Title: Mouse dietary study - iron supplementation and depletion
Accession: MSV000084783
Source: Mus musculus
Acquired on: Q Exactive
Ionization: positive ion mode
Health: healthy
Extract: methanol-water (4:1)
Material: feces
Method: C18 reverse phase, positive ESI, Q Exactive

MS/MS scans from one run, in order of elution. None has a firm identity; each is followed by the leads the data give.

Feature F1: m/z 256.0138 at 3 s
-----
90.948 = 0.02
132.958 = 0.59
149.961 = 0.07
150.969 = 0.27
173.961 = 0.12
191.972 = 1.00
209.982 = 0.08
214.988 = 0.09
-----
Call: Likely inorganic or metal-containing ion.

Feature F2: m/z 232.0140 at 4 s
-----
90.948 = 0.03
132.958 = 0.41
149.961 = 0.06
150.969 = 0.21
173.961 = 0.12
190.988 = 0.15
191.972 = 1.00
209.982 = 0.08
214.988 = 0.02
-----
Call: Likely inorganic or metal-containing ion.

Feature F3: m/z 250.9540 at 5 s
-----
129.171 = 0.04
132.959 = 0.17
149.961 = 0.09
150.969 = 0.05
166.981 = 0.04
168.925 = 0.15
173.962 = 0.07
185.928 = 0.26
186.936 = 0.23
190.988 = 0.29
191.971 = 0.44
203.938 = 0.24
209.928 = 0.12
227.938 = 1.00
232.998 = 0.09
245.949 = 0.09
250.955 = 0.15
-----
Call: Likely inorganic or metal-containing ion.

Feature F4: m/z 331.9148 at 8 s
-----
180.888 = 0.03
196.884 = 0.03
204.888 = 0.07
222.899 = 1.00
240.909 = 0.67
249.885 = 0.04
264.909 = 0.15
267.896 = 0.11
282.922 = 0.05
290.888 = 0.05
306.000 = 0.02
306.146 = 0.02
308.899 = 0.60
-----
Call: Likely inorganic or metal-containing ion.

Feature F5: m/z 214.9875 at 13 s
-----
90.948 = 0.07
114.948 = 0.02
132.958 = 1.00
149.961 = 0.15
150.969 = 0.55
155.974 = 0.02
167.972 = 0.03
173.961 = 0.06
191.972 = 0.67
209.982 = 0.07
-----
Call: Likely inorganic or metal-containing ion.

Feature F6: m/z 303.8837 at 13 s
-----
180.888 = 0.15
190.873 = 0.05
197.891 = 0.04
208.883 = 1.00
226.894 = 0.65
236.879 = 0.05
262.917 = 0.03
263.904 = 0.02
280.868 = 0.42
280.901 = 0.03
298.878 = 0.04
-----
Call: Likely inorganic or metal-containing ion.

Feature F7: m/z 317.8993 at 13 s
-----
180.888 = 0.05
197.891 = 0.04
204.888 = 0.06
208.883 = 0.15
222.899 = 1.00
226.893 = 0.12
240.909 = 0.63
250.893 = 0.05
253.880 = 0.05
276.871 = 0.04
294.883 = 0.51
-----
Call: Likely inorganic or metal-containing ion.

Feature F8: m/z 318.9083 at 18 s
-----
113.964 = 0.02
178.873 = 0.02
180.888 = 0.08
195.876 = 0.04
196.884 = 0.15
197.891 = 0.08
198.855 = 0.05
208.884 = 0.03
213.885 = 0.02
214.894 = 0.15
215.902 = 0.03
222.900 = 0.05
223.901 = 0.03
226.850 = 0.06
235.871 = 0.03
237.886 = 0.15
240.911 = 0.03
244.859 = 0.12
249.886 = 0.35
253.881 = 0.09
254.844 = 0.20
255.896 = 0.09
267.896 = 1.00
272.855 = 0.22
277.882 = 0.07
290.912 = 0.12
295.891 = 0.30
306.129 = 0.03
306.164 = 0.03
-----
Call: Likely inorganic or metal-containing ion.

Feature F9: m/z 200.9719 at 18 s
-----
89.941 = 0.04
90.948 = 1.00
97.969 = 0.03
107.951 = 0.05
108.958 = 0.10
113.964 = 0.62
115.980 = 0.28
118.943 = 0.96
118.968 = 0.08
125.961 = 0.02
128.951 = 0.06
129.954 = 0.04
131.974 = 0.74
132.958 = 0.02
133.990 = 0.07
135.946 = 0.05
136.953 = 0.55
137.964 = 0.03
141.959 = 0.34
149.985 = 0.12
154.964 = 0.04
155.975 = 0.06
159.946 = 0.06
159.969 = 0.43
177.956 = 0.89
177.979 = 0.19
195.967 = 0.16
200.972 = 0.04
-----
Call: Likely inorganic or metal-containing ion.

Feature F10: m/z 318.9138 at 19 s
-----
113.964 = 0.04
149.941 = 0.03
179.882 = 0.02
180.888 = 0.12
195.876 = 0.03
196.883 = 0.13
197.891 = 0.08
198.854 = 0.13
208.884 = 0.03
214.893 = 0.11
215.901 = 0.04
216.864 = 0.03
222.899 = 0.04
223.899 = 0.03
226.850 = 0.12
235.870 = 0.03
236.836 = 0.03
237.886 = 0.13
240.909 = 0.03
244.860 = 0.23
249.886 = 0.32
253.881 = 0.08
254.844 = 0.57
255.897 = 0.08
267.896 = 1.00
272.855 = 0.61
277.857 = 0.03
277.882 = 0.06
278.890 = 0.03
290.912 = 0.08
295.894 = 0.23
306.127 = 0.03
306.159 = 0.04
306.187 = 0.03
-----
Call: Likely inorganic or metal-containing ion.

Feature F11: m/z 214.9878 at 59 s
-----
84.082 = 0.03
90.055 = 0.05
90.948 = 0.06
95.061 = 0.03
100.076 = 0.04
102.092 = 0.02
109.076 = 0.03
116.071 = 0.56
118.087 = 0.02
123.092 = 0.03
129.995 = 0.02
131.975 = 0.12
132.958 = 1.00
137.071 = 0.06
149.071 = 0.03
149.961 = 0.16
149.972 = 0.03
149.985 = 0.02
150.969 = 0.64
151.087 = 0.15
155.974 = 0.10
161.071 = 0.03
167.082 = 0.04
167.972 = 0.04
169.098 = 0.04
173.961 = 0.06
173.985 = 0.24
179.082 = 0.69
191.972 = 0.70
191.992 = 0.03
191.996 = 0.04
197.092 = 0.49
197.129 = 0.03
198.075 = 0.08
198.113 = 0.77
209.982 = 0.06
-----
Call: Likely inorganic or metal-containing ion. A better scan would help confirm this.

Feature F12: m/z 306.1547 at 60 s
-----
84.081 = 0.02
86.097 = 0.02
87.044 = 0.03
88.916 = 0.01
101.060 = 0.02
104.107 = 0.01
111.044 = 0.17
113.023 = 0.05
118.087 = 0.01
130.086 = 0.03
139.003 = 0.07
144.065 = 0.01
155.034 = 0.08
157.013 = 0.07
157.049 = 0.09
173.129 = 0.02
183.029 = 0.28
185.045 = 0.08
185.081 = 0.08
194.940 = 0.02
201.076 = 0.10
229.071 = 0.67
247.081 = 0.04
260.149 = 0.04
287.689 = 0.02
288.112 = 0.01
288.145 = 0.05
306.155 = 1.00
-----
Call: Ion formula probably C13H24NO7+.
Fragment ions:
  87.044: C4H7O2+
  111.044: C6H7O2+
  113.023: C5H5O3+
  130.086: C6H12NO2+
  155.034: C7H7O4+
  157.013: C6H5O5+
  157.049: C7H9O4+
  185.081: C9H13O4+
  201.076: C9H13O5+
  229.071: C10H13O6+ loss of C3H11NO
  260.149: C12H22NO5+ loss of CH2O2
  288.145: C13H22NO6+ loss of H2O
  306.155: precursor

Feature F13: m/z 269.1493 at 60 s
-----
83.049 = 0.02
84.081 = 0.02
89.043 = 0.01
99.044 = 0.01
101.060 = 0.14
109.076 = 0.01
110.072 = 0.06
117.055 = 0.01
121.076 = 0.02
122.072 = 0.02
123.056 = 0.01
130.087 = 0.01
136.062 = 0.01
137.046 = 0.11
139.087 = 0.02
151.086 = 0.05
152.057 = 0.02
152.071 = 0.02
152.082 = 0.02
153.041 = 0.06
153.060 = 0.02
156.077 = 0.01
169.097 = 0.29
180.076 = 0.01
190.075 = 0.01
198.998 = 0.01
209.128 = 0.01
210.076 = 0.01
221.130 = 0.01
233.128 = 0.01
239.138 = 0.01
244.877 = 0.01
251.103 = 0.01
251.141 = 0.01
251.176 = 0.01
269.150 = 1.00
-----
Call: Ion formula probably C13H21N2O4+. This spectrum alone may not be enough to confirm it.
Fragment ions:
  83.049: C5H7O+
  84.081: C5H10N+
  101.060: C5H9O2+
  109.076: C6H9N2+
  121.076: C7H9N2+
  139.087: C7H11N2O+
  151.086: C8H11N2O+
  152.071: C8H10NO2+
  169.097: C8H13N2O2+
  209.128: C11H17N2O2+ loss of C2H4O2
  210.076: C10H12NO4+ loss of C3H9N
  269.150: precursor

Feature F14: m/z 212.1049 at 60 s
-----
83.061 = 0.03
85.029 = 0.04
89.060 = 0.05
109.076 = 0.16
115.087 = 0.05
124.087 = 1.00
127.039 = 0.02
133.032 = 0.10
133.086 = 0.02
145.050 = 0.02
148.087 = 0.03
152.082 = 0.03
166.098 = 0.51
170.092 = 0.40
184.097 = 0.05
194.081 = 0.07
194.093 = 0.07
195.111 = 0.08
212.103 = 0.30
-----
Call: Likely formula C9H13N3O3 ([M+H]+, ion C9H14N3O3+).
Fragment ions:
  89.060: C4H9O2+
  109.076: C6H9N2+
  115.087: C5H11N2O+ loss of C4H3NO2
  124.087: C6H10N3+ loss of C3H4O3
  166.098: C8H12N3O+ loss of CH2O2
  170.092: C7H12N3O2+ loss of C2H2O
  194.093: C9H12N3O2+ loss of H2O
  212.103: precursor

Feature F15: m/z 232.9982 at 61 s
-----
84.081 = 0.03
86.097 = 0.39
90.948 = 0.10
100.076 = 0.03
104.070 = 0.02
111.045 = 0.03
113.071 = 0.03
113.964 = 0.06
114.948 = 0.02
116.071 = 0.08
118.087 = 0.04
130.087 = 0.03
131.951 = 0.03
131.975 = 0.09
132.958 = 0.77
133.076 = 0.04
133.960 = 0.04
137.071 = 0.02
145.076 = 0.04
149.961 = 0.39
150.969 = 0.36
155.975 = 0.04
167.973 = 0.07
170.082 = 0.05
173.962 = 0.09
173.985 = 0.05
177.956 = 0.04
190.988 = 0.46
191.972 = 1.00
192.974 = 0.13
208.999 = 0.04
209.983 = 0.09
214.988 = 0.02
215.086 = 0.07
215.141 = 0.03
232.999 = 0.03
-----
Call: Likely inorganic or metal-containing ion.

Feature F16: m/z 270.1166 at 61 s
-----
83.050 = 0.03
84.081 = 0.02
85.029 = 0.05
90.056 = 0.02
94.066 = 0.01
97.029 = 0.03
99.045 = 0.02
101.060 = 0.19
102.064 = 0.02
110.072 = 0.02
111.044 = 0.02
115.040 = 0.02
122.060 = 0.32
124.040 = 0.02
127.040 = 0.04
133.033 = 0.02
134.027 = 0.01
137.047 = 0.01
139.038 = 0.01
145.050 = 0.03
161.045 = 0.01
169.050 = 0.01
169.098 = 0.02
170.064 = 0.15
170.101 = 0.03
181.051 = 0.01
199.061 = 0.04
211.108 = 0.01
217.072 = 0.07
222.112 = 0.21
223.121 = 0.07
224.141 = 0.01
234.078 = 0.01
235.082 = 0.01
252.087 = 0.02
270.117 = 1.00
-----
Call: No formula scored well. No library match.
